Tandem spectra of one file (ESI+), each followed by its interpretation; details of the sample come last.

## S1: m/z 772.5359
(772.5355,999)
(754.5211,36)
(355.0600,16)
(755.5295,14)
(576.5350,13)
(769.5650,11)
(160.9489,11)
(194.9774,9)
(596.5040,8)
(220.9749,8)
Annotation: Neutral losses: H2O to 754.5211, C6H8O6 to 596.5040. Retention 7.2 min.

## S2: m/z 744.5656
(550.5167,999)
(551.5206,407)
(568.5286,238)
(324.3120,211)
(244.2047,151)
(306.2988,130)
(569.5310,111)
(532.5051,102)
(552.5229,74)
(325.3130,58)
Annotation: Tentative composition C41H78NO10+. Estimated probability 0.58. Retention 6.9 min.

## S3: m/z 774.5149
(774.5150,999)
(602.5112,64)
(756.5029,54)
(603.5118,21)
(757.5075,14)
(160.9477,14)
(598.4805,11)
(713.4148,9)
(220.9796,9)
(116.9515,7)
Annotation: Neutral losses: H2O to 756.5029, C6H8O6 to 598.4805. Retention 6.8 min.

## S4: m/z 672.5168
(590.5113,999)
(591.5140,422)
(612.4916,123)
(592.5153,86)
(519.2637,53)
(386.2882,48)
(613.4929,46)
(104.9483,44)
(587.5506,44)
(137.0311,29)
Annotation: Reads as inorganic or metal-containing ion. Estimated probability 0.80. Retention 7.6 min.

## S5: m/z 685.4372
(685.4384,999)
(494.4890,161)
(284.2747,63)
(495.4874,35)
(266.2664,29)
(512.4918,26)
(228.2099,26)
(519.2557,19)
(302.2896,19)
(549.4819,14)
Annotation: Tentative composition C42H63NaO4P+. Another ion of the same compound would help confirm this. Retention 7.0 min.

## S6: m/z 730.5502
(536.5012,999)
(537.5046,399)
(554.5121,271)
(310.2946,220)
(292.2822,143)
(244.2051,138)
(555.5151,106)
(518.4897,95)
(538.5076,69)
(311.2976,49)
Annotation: Ion C40H76NO10+, likely [M+H]+ of C40H75NO10; structure open. Estimated probability 0.83. Retention 6.7 min.
Possible structures for C40H75NO10 [M+H]+ (probability): CCCCCCC=CCCCCCCCCCC(O)C(COC1OC(C(=O)O)C(O)C(O)C1O)NC(=O)C(O)CCCCCCCCCCCC, p=0.30; other, p=0.70

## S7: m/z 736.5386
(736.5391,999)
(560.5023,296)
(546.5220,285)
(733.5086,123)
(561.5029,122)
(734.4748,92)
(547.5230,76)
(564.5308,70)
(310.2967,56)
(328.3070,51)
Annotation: Tentative composition C40H75NNaO9+. Another ion of the same compound would help confirm this. Estimated probability 0.74. Retention 7.0 min.

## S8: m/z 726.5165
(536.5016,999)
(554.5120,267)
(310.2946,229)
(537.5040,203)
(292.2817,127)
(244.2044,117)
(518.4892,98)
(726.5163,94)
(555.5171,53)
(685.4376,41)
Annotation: Ion C38H73NNaO10+, likely [M+Na]+ of C38H73NO10; structure open. A better scan would help confirm this. Estimated probability 0.74. Retention 6.7 min.
Possible structures for C38H73NO10 [M+Na]+ (probability): Alpha-Galactouronosylceramide II, CCCCCCCCCCCCCCCC(O)C(COC1OC(C(=O)O)C(O)C(O)C1O)NC(=O)C(O)CCCCCCCCCCCC, p=0.24; CCCCCCCCCCCCCCC(O)C(O)C(COC1OC(C(=O)O)C(O)C(O)C1O)NC(=O)CCCCCCCCCCCCC (in silico), p=0.05; other, p=0.71

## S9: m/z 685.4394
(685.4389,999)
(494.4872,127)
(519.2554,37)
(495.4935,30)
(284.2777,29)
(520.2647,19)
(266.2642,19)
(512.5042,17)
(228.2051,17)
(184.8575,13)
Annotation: Tentative composition C42H63NaO4P+. Another ion of the same compound would help confirm this. Retention 7.1 min.

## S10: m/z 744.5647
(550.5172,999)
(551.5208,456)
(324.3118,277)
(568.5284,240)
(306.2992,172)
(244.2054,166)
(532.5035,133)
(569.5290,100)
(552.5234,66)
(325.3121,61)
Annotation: Assigned ions: 568.5284 C35H70NO4+, 550.5172 C35H68NO3+, 244.2054 C17H26N+. Tentative composition C41H78NO10+. Estimated probability 0.58. Retention 6.9 min.

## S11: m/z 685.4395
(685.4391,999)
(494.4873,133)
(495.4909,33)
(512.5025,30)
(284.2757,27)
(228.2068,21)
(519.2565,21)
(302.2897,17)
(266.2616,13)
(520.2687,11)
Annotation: Tentative composition C42H63NaO4P+. Another ion of the same compound would help confirm this. Retention 7.0 min.

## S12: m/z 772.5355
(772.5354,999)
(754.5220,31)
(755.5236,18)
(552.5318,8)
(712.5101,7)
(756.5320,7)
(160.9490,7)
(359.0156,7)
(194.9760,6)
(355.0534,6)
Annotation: Assigned ions: 754.5220 C43H73NNaO8+, 552.5318 C35H70NO3+. Tentative composition C43H75NNaO9+. Estimated probability 0.68. Retention 7.2 min.

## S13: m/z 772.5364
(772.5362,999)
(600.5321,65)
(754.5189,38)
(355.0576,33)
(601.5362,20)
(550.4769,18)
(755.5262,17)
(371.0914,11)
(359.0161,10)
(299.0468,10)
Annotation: Neutral losses: H2O to 754.5189. Retention 7.3 min.

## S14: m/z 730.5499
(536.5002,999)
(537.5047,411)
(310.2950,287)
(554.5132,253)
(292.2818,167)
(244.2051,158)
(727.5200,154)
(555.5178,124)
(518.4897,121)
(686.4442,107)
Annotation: Main product ions: 554.5132 C34H68NO4+, 536.5002 C34H66NO3+, 518.4897 C34H64NO2+, 244.2051 C17H26N+. Ion C40H76NO10+, likely [M+H]+ of C40H75NO10; structure open. Estimated probability 0.83. Retention 6.8 min.
Possible structures for C40H75NO10 [M+H]+ (probability): CCCCCCC=CCCCCCCCCCC(O)C(COC1OC(C(=O)O)C(O)C(O)C1O)NC(=O)C(O)CCCCCCCCCCCC, p=0.30; other, p=0.70

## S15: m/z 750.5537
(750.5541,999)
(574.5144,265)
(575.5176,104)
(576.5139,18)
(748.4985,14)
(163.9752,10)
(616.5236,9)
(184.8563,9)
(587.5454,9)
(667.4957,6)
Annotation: Tentative formulas, best first: C43H76NO9+ (73% of fragment height). Retention 7.2 min.

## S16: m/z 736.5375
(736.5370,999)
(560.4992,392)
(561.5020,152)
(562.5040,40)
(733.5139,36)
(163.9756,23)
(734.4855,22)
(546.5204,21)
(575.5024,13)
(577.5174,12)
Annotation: Tentative composition C40H75NNaO9+. Another ion of the same compound would help confirm this. Estimated probability 0.76. Retention 7.0 min.

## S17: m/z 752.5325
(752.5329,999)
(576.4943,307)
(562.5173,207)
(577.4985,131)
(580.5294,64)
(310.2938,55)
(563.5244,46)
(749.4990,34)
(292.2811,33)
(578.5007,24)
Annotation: Tentatively CCCCCC=CCCCCCCCCCC(O)C(COC1OC(C(=O)O)C(O)C(O)C1O)NC(=O)C(O)CCCCCCCCCCCCC or a related isomer (C40H75NO10, [M+Na]+). Another ion of the same compound would help confirm this. Estimated probability 0.51. Retention 6.7 min.

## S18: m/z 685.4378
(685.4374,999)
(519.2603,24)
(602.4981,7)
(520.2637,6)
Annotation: Ion C42H63NaO4P+, likely [M+Na]+ of C42H63O4P; structure open. Another ion of the same compound would help confirm this. Estimated probability 0.76. Retention 7.6 min.

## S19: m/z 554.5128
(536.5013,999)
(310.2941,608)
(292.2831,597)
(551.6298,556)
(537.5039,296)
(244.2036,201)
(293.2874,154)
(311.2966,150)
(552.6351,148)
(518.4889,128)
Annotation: Neutral losses: H2O to 536.5013, 2 H2O to 518.4889. Retention 7.3 min.

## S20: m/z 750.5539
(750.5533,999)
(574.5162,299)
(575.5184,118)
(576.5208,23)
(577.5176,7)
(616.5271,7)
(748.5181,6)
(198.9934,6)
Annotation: Tentative formulas, best first: C43H76NO9+ (89% of fragment height). Neutral losses: C6H8O6 to 574.5162. Retention 7.2 min.

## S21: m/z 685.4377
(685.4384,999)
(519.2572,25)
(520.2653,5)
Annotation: Tentative composition C42H63NaO4P+. Another ion of the same compound would help confirm this. Retention 7.6 min.

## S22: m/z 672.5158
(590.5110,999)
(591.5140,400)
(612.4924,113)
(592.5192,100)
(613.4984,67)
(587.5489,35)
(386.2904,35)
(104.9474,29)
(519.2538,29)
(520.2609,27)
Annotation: Reads as inorganic or metal-containing ion. Estimated probability 0.80. Retention 7.6 min.

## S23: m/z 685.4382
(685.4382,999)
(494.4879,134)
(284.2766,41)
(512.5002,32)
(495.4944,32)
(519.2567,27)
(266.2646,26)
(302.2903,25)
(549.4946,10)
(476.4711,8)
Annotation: Tentative composition C42H63NaO4P+. Another ion of the same compound would help confirm this. Retention 7.0 min.

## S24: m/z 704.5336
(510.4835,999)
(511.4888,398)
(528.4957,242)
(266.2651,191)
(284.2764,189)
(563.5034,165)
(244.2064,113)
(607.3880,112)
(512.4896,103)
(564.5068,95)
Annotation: Assigned ions: 563.5034 C36H67O4+, 528.4957 C32H66NO4+, 244.2064 C17H26N+. Tentatively Alpha-Galactouronosylceramide II, CCCCCCCCCCCCCCCC(O)C(COC1OC(C(=O)O)C(O)C(O)C1O)NC(=O)C(O)CCCCCCCCCCCC or a related isomer (C38H73NO10, [M+H]+). Estimated probability 0.51. Retention 6.8 min.
Possible structures for C38H73NO10 [M+H]+ (probability): Alpha-Galactouronosylceramide II, CCCCCCCCCCCCCCCC(O)C(COC1OC(C(=O)O)C(O)C(O)C1O)NC(=O)C(O)CCCCCCCCCCCC, p=0.34; CCCCCCCCCCCCCCC(O)C(O)C(COC1OC(C(=O)O)C(O)C(O)C1O)NC(=O)CCCCCCCCCCCCC (in silico), p=0.05; other, p=0.61

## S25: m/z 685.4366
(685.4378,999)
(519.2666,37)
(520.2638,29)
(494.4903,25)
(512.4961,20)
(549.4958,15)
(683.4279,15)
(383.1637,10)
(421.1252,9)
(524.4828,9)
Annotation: Tentative composition C42H63NaO4P+. Another ion of the same compound would help confirm this. Retention 6.8 min.

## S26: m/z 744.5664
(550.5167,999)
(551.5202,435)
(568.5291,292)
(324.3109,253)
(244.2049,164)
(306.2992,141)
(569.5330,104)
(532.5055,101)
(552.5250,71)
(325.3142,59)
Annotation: Tentative composition C41H78NO10+. Estimated probability 0.58. Retention 6.9 min.

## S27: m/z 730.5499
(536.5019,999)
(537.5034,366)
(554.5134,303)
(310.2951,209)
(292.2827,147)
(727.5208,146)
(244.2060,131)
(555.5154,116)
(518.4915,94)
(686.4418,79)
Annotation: Peaks explained: 554.5134 C34H68NO4+, 536.5019 C34H66NO3+. Ion C40H76NO10+, likely [M+H]+ of C40H75NO10; structure open. Estimated probability 0.83. Retention 6.7 min.
Possible structures for C40H75NO10 [M+H]+ (probability): CCCCCCC=CCCCCCCCCCC(O)C(COC1OC(C(=O)O)C(O)C(O)C1O)NC(=O)C(O)CCCCCCCCCCCC, p=0.30; other, p=0.70

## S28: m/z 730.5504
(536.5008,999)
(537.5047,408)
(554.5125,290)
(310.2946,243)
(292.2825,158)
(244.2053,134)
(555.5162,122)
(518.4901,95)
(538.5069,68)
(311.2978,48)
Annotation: Fragment formulas: 554.5125 C34H68NO4+, 536.5008 C34H66NO3+, 518.4901 C34H64NO2+, 244.2053 C17H26N+. Ion C40H76NO10+, likely [M+H]+ of C40H75NO10; structure open. Estimated probability 0.83. Retention 6.7 min.
Possible structures for C40H75NO10 [M+H]+ (probability): CCCCCCC=CCCCCCCCCCC(O)C(COC1OC(C(=O)O)C(O)C(O)C1O)NC(=O)C(O)CCCCCCCCCCCC, p=0.30; other, p=0.70

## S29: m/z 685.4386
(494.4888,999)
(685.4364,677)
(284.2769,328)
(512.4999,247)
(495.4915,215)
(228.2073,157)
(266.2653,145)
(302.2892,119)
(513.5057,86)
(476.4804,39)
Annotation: Tentative composition C42H63NaO4P+. Another ion of the same compound would help confirm this. Retention 6.9 min.

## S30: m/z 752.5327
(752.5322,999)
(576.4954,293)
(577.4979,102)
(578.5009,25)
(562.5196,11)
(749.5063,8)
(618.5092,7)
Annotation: Tentatively CCCCCC=CCCCCCCCCCC(O)C(COC1OC(C(=O)O)C(O)C(O)C1O)NC(=O)C(O)CCCCCCCCCCCCC or a related isomer (C40H75NO10, [M+Na]+). Another ion of the same compound would help confirm this. Estimated probability 0.50. Retention 6.7 min.

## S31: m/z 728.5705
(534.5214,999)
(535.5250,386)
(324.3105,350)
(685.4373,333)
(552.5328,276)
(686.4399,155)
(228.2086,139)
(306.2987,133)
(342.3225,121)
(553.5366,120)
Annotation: Tentative composition C41H78NO9+. Estimated probability 0.69. Retention 7.2 min.

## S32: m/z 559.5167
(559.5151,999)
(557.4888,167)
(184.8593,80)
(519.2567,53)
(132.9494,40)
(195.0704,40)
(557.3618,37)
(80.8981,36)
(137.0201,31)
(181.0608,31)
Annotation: Reads as inorganic or metal-containing ion. A better scan would help confirm this. Estimated probability 0.78. Retention 7.5 min.

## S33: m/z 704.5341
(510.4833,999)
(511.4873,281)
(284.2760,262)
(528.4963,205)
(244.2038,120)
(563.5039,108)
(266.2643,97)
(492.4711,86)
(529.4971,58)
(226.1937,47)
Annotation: Tentatively Alpha-Galactouronosylceramide II, CCCCCCCCCCCCCCCC(O)C(COC1OC(C(=O)O)C(O)C(O)C1O)NC(=O)C(O)CCCCCCCCCCCC or a related isomer (C38H73NO10, [M+H]+). Class: Sphingolipids. Estimated probability 0.51. Retention 6.7 min.
Possible structures for C38H73NO10 [M+H]+ (probability): Alpha-Galactouronosylceramide II, CCCCCCCCCCCCCCCC(O)C(COC1OC(C(=O)O)C(O)C(O)C1O)NC(=O)C(O)CCCCCCCCCCCC, p=0.34; CCCCCCCCCCCCCCC(O)C(O)C(COC1OC(C(=O)O)C(O)C(O)C1O)NC(=O)CCCCCCCCCCCCC (in silico), p=0.05; other, p=0.61

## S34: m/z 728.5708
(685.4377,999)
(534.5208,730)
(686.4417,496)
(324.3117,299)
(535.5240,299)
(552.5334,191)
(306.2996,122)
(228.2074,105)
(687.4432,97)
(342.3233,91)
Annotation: Peaks explained: 552.5334 C35H70NO3+, 534.5208 C35H68NO2+. Tentative composition C41H78NO9+. Much of the strong signal is not assigned to this ion. Retention 7.3 min.

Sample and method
Source: Xenorhabdus hominickii
Acquired on: impact HD
Preparation in this study: Culture extracts by C18 SPE, resuspended in 80% methanol with amitriptyline standard; UltiMate 3000 UPLC, Kinetex C18 column (50x2.1 mm), Maxis Q-TOF, ESI positive, 5-100% acetonitrile gradient.
Run details: extract: water; setting: growth temperature 30 C; medium: DSMZ medium 830; strain: DSM 17903
Data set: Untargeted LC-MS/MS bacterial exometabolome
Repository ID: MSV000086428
